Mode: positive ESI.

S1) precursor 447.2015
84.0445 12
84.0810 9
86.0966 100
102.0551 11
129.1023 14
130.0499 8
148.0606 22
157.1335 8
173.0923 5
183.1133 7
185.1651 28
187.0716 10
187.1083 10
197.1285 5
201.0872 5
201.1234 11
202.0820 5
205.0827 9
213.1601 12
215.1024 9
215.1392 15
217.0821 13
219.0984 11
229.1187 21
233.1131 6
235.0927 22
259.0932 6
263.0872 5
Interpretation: By mass alone: 173.0923 C7H13N2O3+, 130.0499 C5H8NO3+, 129.1023 C6H13N2O+, 102.0551 C4H8NO2+, 86.0966 C5H12N+, 84.0810 C5H10N+, 84.0445 C4H6NO+. No formula scored well. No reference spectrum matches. RT = 43 s

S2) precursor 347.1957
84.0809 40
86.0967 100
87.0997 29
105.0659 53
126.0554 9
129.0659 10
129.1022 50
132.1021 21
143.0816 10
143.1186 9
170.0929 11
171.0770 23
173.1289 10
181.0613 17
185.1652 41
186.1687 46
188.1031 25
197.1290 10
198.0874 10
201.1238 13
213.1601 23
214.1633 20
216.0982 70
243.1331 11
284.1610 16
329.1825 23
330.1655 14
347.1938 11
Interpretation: By mass alone: 173.1289 C8H17N2O2+, 171.0770 C7H11N2O3+, 143.1186 C7H15N2O+, 143.0816 C6H11N2O2+, 132.1021 C6H14NO2+, 129.0659 C5H9N2O2+, 126.0554 C6H8NO2+, 105.0659 C3H9N2O2+, 86.0967 C5H12N+, 84.0809 C5H10N+. No formula scored well. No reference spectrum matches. RT = 56 s

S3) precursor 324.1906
84.0447 5 C4H6NO+
84.0810 12 C5H10N+
86.0967 15 C5H12N+
88.0394 1
102.0550 3 C4H8NO2+
110.0714 2 C5H8N3+
112.0369 3 C3H7NNaO2+
112.0504 2
120.0811 3 C8H10N+
129.1024 10 C6H13N2O+
136.0755 2 C8H10NO+
138.0526 3 C5H9NNaO2+
154.0843 6 C6H13NNaO2+
159.0912 2
165.0663 2
175.1192 2
211.1056 48 C8H16N2NaO3+
225.1213 3 C9H18N2NaO3+ (loss of C5H9NO)
227.0795 8
306.1815 2
324.1899 100 precursor
Interpretation: Likely formula C14H27N3O4 ([M+Na]+, ion C14H27N3NaO4+). Estimated probability 0.84. RT = 120 s

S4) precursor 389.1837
84.0446 5 C4H6NO+
84.0810 23 C5H10N+
86.0966 62 C5H12N+
87.0999 18
115.0501 5 C4H7N2O2+
116.0704 8 C5H10NO2+
129.1023 31 C6H13N2O+
132.0810 7 C9H10N+
144.0657 7 C6H10NO3+
146.0601 5 C9H8NO+
157.0975 100 C7H13N2O2+
159.0924 24 C10H11N2+
162.0765 15 C6H12NO4+
163.0793 7
173.1294 7 C8H17N2O2+
185.0924 61 C8H13N2O3+
187.0869 6 C11H11N2O+
188.0708 46 C11H10NO2+
189.1235 9 C8H17N2O3+
199.1807 7
200.1843 15
201.1238 5 C9H17N2O3+
205.0975 28 C11H13N2O2+
240.1347 5 C11H18N3O3+
246.1234 8 C13H16N3O2+
302.1501 76 C16H20N3O3+ (loss of C3H5NO2)
371.1741 4
389.1838 47 precursor
Interpretation: [M+H]+ of C19H24N4O5; a weak lead is NC(CO)C(=O)N1CCCC1C(=O)NC(Cc1c[nH]c2ccccc12)C(=O)O or something close to it. Estimated probability 0.52. RT = 133 s.
Candidates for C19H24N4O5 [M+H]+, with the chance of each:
  NC(CO)C(=O)N1CCCC1C(=O)NC(Cc1c[nH]c2ccccc12)C(=O)O 0.38
  something else 0.62

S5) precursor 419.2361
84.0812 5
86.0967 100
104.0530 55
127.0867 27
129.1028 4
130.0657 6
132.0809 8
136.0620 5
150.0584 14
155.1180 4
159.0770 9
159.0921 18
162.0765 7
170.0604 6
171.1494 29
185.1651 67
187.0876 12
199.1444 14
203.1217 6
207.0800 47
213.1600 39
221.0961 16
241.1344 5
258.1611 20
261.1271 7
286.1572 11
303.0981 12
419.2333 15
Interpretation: Tentative formulas, best first: C23H35N2O3S+ (score 0.60, explains 93%). Top candidate: [M+H]+ of C23H34N2O3S. If C23H35N2O3S+: fragment formulas: 261.1271 C11H21N2O3S+, 241.1344 C15H17N2O+, 213.1600 C11H21N2O2+, 203.1217 C9H19N2OS+, 199.1444 C10H19N2O2+, 187.0876 C11H11N2O+, 185.1651 C10H21N2O+, 171.1494 C9H19N2O+, 170.0604 C11H8NO+, 159.0921 C10H11N2+, 159.0770 C6H11N2O3+, 155.1180 C8H15N2O+, 150.0584 C5H12NO2S+, 132.0809 C9H10N+, 130.0657 C9H8N+, 127.0867 C6H11N2O+, 104.0530 C4H10NS+, 86.0967 C5H12N+, 84.0812 C5H10N+. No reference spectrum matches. RT = 114 s

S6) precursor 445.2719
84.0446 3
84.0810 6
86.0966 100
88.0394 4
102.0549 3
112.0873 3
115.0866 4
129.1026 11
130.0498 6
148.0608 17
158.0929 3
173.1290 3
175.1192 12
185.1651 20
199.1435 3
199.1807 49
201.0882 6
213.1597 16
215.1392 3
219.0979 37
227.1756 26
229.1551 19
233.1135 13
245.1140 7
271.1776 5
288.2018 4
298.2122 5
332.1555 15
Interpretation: By mass alone: 148.0608 C5H10NO4+, 130.0498 C5H8NO3+, 129.1026 C6H13N2O+, 86.0966 C5H12N+, 84.0810 C5H10N+. No formula scored well. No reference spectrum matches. RT = 107 s

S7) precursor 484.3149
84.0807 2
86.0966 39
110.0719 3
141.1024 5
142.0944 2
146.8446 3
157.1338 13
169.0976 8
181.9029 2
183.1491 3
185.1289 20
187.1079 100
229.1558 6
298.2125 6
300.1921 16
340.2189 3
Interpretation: By mass alone: 169.0976 C8H13N2O2+, 157.1338 C8H17N2O+, 86.0966 C5H12N+. No formula scored well. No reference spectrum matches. RT = 141 s

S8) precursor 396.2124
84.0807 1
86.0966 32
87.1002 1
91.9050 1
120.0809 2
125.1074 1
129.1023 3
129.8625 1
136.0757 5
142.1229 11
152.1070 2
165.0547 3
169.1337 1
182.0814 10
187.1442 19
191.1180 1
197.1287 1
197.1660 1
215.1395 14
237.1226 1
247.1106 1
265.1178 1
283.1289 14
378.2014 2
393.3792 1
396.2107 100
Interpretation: By mass alone: 142.1229 C8H16NO+, 129.1023 C6H13N2O+, 86.0966 C5H12N+. Tentative formulas, best first: C19H30N3O6+ (score 0.39, explains 98%). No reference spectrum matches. RT = 115 s

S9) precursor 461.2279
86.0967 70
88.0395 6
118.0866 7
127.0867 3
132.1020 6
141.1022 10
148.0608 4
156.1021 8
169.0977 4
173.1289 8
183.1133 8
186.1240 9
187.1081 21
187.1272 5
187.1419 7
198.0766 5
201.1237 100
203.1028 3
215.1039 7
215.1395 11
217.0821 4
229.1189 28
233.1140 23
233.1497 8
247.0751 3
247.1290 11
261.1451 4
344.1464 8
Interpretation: By mass alone: 173.1289 C8H17N2O2+, 156.1021 C8H14NO2+, 132.1020 C6H14NO2+, 118.0866 C5H12NO2+, 88.0395 C3H6NO2+, 86.0967 C5H12N+. Tentative formulas, best first: C24H33N2O7+ (score 0.40, explains 86%). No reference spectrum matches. RT = 124 s

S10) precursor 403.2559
84.0811 10 C5H10N+
86.0967 100 C5H12N+
116.0708 5 C5H10NO2+
129.1023 17 C6H13N2O+
131.0819 7 C5H11N2O2+
132.1021 23 C6H14NO2+
136.0757 5 C8H10NO+
142.1233 20 C8H16NO+
143.1183 15 C7H15N2O+
152.1077 4 C9H14NO+
159.0768 20 C6H11N2O3+
159.0908 6
170.0606 7 C11H8NO+
171.1128 8 C8H15N2O2+
173.1293 5 C8H17N2O2+
187.1443 41 C9H19N2O2+
189.1235 28 C8H17N2O3+
197.1288 4 C10H17N2O2+
201.1247 5
203.1394 6 C9H19N2O3+
215.1396 39 C10H19N2O3+
217.1191 8 C9H17N2O4+
254.1506 10 C12H20N3O3+
272.1616 6 C12H22N3O4+
290.1717 14 C12H24N3O5+
319.1669 5
385.2441 6 C18H33N4O5+ (loss of H2O)
403.2590 7 precursor
Interpretation: Ion formula probably C18H35N4O6+. Estimated probability 0.60. RT = 133 s

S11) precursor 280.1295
84.0811 17 C5H10N+
86.0966 16 C5H12N+
87.0556 26 C3H7N2O+
88.0395 6 C3H6NO2+
91.0545 11 C7H7+
120.0809 56 C8H10N+
129.1023 18 C6H13N2O+
149.0600 7 C9H9O2+
164.0935 10
166.0863 22 C9H12NO2+
170.0491 10
175.0867 48 C10H11N2O+
177.1026 17 C10H13N2O+
182.0600 7 C12H8NO+ (loss of CH10N2O3)
188.0601 12
190.0751 18
198.0433 6
200.0708 77 C12H10NO2+ (loss of CH8N2O2)
216.0547 76
217.0971 6 C12H13N2O2+ (loss of CH5NO2)
221.0924 29 C11H13N2O3+ (loss of C2H5NO)
228.0655 8
234.0652 100
234.1244 9 C12H16N3O2+ (loss of CH2O2)
239.0705 9
245.0930 7 C13H13N2O3+ (loss of H2O + NH3)
246.0762 54
263.1029 18 C13H15N2O4+ (loss of NH3)
Interpretation: Likely asparaginyl-phenylalanine, NC(=O)CC(N)C(=O)NC(Cc1ccccc1)C(=O)O or a close isomer (C13H17N3O4, [M+H]+). Estimated probability 0.87. RT = 67 s.
Candidates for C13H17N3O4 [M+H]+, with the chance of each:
  asparaginyl-phenylalanine, NC(=O)CC(N)C(=O)NC(Cc1ccccc1)C(=O)O 0.87
  something else 0.13

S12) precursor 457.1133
81.0338 9 C5H5O+
86.0966 14 C5H12N+
98.9843 3
99.0444 7 C5H7O2+
117.0548 7 C5H9O3+
120.0813 2
148.0605 3
155.0816 7 C7H11N2O2+
169.1337 3
183.1495 4
185.1652 11
213.1599 4
216.0775 4
243.0880 34 C12H11N4O2+
243.1128 2
244.1294 23 C10H18N3O4+
245.1128 100 C10H17N2O5+
245.1332 12
341.1240 7
358.1986 3
359.1353 30 C17H19N4O5+ (loss of H3PO4)
377.1456 4 C17H21N4O6+ (loss of HPO3)
396.0961 10 C16H19N3O7P+ (loss of CH3NO2)
397.0811 3
414.1063 8 C16H21N3O8P+ (loss of HNCO)
421.0915 6 C17H18N4O7P+ (loss of 2 H2O)
439.1019 54 C17H20N4O8P+ (loss of H2O)
457.1142 18 precursor
Interpretation: Ion formula probably C17H22N4O9P+. The call may need more than this one scan. Estimated probability 0.54. RT = 108 s.
Candidates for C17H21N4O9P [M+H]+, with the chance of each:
  flavin mononucleotide, Cc1cc2nc3c(O)nc(=O)nc-3n(CC(O)C(O)C(O)COP(=O)(O)O)c2cc1C 0.34
  Cc1cc2nc3c(=O)[nH]c(=O)nc-3n(CC(O)C(OP(=O)(O)O)C(O)CO)c2cc1C 0.03
  Cc1cc2nc3c(=O)[nH]c(=O)nc-3n(CC(O)C(O)C(CO)OP(=O)(O)O)c2cc1C 0.03
  something else 0.60

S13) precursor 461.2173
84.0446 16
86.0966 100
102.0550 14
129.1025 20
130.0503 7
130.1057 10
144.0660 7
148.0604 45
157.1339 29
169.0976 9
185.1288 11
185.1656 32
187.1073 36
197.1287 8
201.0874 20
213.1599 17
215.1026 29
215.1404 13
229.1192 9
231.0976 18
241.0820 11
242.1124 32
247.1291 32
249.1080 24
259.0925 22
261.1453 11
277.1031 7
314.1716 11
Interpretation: By mass alone: 169.0976 C8H13N2O2+, 157.1339 C8H17N2O+, 144.0660 C6H10NO3+, 130.0503 C5H8NO3+, 129.1025 C6H13N2O+, 102.0550 C4H8NO2+, 86.0966 C5H12N+, 84.0446 C4H6NO+. No formula scored well. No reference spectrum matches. RT = 61 s

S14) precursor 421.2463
84.0810 3
86.0967 13 C5H12N+
116.0708 2
120.0810 21 C8H10N+
129.1022 5 C6H13N2O+
157.0975 5 C7H13N2O2+
157.1336 3
166.0866 27 C9H12NO2+
171.1495 100 C9H19N2O+
177.1026 9 C10H13N2O+
185.1298 3
199.1445 40 C10H19N2O2+
211.1055 9
223.1086 27 C11H15N2O3+
256.1661 6 C12H22N3O3+
308.1226 2
308.1584 42
322.1745 4
332.1621 3
421.2434 65 precursor
Interpretation: Likely formula C21H32N4O5 ([M+H]+, ion C21H33N4O5+). Likely class: Polypeptides. Estimated probability 0.90. RT = 146 s.
Candidates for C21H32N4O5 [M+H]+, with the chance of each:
  CC(C)C(N)C(=O)NC(C(=O)NCC(=O)NC(Cc1ccccc1)C(=O)O)C(C)C (in silico) 0.12
  something else 0.88

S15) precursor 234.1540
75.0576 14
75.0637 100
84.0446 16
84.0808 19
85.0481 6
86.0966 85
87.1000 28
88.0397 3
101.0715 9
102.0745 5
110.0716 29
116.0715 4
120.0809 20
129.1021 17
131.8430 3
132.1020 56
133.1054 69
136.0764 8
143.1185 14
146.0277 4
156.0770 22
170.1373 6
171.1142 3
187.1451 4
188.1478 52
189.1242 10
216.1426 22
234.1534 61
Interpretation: Ion formula probably C10H21N2O4+. The selected precursor is its M+1 isotope peak. RT = 51 s

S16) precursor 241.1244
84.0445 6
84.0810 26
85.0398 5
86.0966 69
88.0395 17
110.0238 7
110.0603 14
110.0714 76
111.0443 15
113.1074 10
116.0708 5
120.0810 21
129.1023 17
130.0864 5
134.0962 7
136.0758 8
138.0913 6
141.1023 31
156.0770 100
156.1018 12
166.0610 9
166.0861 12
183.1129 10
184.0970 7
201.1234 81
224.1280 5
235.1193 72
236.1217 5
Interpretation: By mass alone: 111.0443 C6H7O2+, 110.0714 C5H8N3+. No formula scored well. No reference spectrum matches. RT = 97 s

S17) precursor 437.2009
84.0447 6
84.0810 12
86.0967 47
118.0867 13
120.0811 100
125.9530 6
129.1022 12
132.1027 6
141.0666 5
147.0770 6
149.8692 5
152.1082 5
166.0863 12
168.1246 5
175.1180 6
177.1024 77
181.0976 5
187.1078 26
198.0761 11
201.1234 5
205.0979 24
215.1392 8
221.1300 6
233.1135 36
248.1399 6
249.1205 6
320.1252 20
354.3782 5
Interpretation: By mass alone: 168.1246 C7H14N5+, 147.0770 C5H11N2O3+, 132.1027 C6H14NO2+, 120.0811 C8H10N+, 118.0867 C5H12NO2+, 86.0967 C5H12N+, 84.0810 C5H10N+, 84.0447 C4H6NO+. No formula scored well. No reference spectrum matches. RT = 143 s

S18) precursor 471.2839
84.0446 3
84.0810 3
86.0966 26 C5H12N+
116.0707 8 C5H10NO2+
129.1021 5 C6H13N2O+
144.0661 2
162.0765 14 C6H12NO4+
169.1337 3
185.1652 9 C10H21N2O+
197.1293 3
199.1808 14 C11H23N2O+
213.1607 3
227.1027 12 C10H15N2O4+
227.1758 11 C12H23N2O2+
259.1293 100 C11H19N2O5+
356.2188 4
471.2891 2
Interpretation: Ion formula probably C22H39N4O7+. Estimated probability 0.58. RT = 135 s

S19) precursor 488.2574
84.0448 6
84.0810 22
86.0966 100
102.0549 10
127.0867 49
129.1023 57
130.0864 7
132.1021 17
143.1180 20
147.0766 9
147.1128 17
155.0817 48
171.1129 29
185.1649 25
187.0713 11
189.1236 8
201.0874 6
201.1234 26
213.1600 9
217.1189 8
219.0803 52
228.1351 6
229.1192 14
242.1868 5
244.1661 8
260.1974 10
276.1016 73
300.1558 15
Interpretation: By mass alone: 155.0817 C7H11N2O2+, 147.1128 C6H15N2O2+, 147.0766 C5H11N2O3+, 143.1180 C7H15N2O+, 132.1021 C6H14NO2+, 130.0864 C6H12NO2+, 129.1023 C6H13N2O+, 127.0867 C6H11N2O+, 102.0549 C4H8NO2+, 86.0966 C5H12N+, 84.0810 C5H10N+, 84.0448 C4H6NO+. Tentative formulas, best first: C26H38N3O4S+ (score 0.13, explains 100%). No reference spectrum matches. RT = 116 s

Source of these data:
Organism or sample type: Bacillus subtilis
MS platform: Q Exactive
Preparation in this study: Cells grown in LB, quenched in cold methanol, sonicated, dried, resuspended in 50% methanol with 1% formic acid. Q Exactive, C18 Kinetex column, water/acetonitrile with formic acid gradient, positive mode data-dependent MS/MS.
Study: Bacillus-Fungus interaction IV
Tags: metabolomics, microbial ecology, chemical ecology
